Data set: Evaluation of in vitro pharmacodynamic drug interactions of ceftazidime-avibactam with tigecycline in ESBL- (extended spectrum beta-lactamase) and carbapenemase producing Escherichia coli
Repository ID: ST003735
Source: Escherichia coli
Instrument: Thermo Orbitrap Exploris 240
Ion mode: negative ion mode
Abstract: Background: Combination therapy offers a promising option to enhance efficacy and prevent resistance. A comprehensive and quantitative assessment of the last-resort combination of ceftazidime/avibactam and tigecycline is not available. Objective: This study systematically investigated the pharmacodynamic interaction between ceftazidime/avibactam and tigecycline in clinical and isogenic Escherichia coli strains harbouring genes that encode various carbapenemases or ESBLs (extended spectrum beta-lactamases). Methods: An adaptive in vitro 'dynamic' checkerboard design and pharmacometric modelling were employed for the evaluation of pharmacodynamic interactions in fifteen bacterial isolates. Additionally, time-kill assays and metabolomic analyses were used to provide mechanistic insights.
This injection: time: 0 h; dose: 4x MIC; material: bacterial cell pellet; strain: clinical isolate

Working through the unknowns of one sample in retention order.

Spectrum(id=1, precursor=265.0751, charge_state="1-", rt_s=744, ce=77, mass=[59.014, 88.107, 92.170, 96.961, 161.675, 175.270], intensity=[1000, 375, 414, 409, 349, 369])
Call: Best ion formula, uncertain: C10H17O6S-. This scan alone may not settle the call. Much of the strong signal is not assigned to this ion.

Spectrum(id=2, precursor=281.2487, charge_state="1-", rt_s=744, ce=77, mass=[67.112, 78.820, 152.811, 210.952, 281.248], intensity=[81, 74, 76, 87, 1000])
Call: Composition C18H33O2-; not identified further. This scan alone may not settle the call.

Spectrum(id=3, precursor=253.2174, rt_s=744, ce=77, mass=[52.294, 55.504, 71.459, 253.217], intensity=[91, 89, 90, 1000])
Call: Composition C16H29O2-; not identified further. This scan alone may not settle the call.

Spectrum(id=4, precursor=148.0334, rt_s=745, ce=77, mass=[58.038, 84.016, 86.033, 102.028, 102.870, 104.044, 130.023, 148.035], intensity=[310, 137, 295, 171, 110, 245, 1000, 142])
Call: Composition C5H7O5-; not identified further. What was isolated is the M+1 isotope of that ion.

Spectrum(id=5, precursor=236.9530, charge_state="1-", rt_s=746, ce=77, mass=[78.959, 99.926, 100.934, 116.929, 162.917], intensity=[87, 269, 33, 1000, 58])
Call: Reads as metal adduct ion. Confidence 0.53.

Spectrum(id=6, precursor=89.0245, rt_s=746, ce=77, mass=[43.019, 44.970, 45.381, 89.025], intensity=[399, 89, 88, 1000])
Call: Composition C3H5O3-; not identified further. This scan alone may not settle the call. Confidence 0.98.
Fragment ions: m/z 89.025 precursor; m/z 43.019 C2H3O- (CH2O2 lost)

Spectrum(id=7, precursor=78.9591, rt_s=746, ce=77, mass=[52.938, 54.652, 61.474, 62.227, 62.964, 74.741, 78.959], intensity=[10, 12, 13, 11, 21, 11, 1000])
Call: Best ion formula, uncertain: CClO2-. This scan alone may not settle the call.

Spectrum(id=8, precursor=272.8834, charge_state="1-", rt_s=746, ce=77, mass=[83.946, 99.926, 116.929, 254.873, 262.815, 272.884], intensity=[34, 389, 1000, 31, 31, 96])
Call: Reads as inorganic or metal-containing ion. This scan alone may not settle the call. Confidence 0.78.

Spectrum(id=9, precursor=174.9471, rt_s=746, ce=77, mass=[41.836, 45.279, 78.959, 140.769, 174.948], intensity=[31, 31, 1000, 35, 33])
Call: Reads as inorganic or metal-containing ion. This scan alone may not settle the call. Confidence 0.78.

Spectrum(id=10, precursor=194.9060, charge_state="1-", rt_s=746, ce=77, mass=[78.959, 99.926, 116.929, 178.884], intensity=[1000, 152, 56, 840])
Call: Reads as inorganic or metal-containing ion. Confidence 0.80.

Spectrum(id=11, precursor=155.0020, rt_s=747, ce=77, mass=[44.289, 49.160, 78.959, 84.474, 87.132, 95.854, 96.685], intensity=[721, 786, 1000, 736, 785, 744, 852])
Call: Best ion formula, uncertain: C3H7O5S-. This scan alone may not settle the call. Much of the strong signal is not assigned to this ion.

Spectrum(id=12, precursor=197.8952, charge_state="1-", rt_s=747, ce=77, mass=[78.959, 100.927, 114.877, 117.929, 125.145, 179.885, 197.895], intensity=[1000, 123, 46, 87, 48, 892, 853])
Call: Reads as inorganic or metal-containing ion. Confidence 0.80.

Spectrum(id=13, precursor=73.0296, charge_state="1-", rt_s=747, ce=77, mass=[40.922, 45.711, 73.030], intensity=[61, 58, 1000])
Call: Best ion formula, uncertain: C3H5O2-. This scan alone may not settle the call.

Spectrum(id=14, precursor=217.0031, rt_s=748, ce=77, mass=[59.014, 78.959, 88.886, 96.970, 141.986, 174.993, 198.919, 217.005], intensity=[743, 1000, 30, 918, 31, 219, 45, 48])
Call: Reads as inorganic or metal-containing ion. This scan alone may not settle the call. Confidence 0.78.

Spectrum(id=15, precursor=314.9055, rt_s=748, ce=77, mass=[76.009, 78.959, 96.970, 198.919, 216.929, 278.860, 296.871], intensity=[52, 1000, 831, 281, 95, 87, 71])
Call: Reads as inorganic or metal-containing ion. Confidence 0.80.

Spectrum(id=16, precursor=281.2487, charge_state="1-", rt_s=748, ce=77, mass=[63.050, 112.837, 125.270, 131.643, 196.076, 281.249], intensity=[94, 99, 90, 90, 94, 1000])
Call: Best ion formula, uncertain: C18H33O2-. This scan alone may not settle the call.
